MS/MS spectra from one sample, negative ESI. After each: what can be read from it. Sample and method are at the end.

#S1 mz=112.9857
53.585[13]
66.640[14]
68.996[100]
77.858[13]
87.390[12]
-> Likely formula C2HF3O2 ([M-H]-, ion C2F3O2-). A better scan would help confirm this. (p = 0.92). RT 12.8 min. Energy setting: 40.
Candidates for C2HF3O2 [M-H]-, with the chance of each: Trifluoroacetic acid, O=C(O)C(F)(F)F 37%; 2,2-difluoro-2-hydroxyacetyl fluoride, O=C(F)C(O)(F)F 22%; not listed 41%
Peak assignments: 68.996 CF3-

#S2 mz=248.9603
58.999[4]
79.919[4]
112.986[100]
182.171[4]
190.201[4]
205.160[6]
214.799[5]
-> Reads as inorganic or metal-containing ion. (p = 0.65). RT 12.8 min. Energy setting: 40.

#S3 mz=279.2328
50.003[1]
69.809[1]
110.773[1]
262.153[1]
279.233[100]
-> Ion formula probably C18H31O2-. A better scan would help confirm this. RT 12.9 min. Energy setting: 40.

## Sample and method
Organism: Mus musculus
MS platform: Thermo Q Exactive HF hybrid Orbitrap
Time: 2 days
Material: brown adipose tissue
Genotype: wild type
Treatment: cold exposure 4 C
Method: negative mode, BEH C18
Study: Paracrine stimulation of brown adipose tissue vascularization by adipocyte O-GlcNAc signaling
